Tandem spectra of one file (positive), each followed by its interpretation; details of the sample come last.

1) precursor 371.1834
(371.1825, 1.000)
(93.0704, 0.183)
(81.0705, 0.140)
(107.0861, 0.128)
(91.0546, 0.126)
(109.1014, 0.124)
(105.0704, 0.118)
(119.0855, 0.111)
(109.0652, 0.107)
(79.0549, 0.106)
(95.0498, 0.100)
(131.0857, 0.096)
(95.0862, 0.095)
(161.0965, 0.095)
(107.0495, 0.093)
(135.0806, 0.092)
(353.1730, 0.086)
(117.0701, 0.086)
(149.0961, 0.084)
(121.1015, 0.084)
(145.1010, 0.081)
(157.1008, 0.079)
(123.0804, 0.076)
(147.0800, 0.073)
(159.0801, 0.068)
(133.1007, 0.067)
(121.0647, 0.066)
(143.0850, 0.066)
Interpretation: Ion C20H28NaO5+, likely [M+Na]+ of C20H28O5; structure open. This ion alone may not settle the call. (p = 0.73). Retention time: 7.3 min.
Peak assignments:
- 79.0549 C6H7+
- 81.0705 C6H9+
- 91.0546 C7H7+
- 93.0704 C7H9+
- 95.0498 C6H7O+
- 95.0862 C7H11+
- 105.0704 C8H9+
- 107.0495 C7H7O+
- 107.0861 C8H11+
- 109.0652 C7H9O+
- 109.1014 C8H13+
- 117.0701 C9H9+
- 119.0855 C9H11+
- 121.0647 C8H9O+
- 123.0804 C8H11O+
- 135.0806 C9H11O+
- 143.0850 C11H11+
- 147.0800 C10H11O+
- 149.0961 C10H13O+
- 157.1008 C12H13+
- 159.0801 C11H11O+
- 161.0965 C11H13O+
- 353.1730 C20H26NaO4+ (H2O lost)
- 371.1825 C20H28NaO5+ (precursor)

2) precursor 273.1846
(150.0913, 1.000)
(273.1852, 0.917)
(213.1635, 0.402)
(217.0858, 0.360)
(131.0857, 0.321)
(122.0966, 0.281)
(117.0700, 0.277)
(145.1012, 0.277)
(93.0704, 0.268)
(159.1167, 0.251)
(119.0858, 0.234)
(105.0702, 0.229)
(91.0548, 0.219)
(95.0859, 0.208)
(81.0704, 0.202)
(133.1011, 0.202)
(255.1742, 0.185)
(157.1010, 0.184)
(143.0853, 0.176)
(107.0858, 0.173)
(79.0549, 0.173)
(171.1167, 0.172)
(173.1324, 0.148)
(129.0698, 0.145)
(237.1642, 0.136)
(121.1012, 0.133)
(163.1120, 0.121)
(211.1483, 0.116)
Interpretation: Ion formula C18H25O2+; adduct and structure open. (p = 1.00). Retention time: 7.4 min.
Peak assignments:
- 79.0549 C6H7+
- 81.0704 C6H9+
- 91.0548 C7H7+
- 93.0704 C7H9+
- 95.0859 C7H11+
- 105.0702 C8H9+
- 107.0858 C8H11+
- 117.0700 C9H9+
- 119.0858 C9H11+
- 129.0698 C10H9+
- 143.0853 C11H11+
- 157.1010 C12H13+
- 159.1167 C12H15+
- 163.1120 C11H15O+
- 171.1167 C13H15+
- 173.1324 C13H17+
- 211.1483 C16H19+ (C2H6O2 lost)
- 213.1635 C16H21+ (C2H4O2 lost)
- 237.1642 C18H21+ (2 H2O lost)
- 255.1742 C18H23O+ (H2O lost)
- 273.1852 C18H25O2+ (precursor)

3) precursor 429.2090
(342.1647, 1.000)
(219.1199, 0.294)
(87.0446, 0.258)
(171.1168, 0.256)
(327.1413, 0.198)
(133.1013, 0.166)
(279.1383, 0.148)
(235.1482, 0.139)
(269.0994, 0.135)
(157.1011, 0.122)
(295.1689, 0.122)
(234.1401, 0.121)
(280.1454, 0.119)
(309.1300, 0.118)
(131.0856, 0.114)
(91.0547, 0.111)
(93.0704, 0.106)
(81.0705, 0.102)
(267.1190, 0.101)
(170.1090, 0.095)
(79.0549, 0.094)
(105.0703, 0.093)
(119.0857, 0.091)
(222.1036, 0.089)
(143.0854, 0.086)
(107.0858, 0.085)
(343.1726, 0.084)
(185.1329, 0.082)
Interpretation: Best ion formula, uncertain: C25H33O4S+. (p = 0.65). Retention time: 7.8 min.
Peak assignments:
- 79.0549 C6H7+
- 81.0705 C6H9+
- 87.0446 C4H7O2+
- 91.0547 C7H7+
- 93.0704 C7H9+
- 105.0703 C8H9+
- 107.0858 C8H11+
- 119.0857 C9H11+
- 143.0854 C11H11+
- 157.1011 C12H13+
- 171.1168 C13H15+
- 185.1329 C14H17+
- 219.1199 C14H19S+
- 234.1401 C18H18+•
- 235.1482 C18H19+
- 269.0994 C17H17OS+
- 279.1383 C19H19O2+
- 280.1454 C19H20O2+•
- 295.1689 C20H23O2+
- 309.1300 C20H21OS+
- 327.1413 C20H23O2S+
- 342.1647 C21H26O2S+•
- 343.1726 C21H27O2S+ (C4H6O2 lost)

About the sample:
Source given for the study: environmental samples
Mass spectrometer: Q Exactive
Sample: method: IODA acquisition, positive mode; material: seawater dissolved organic matter
Study: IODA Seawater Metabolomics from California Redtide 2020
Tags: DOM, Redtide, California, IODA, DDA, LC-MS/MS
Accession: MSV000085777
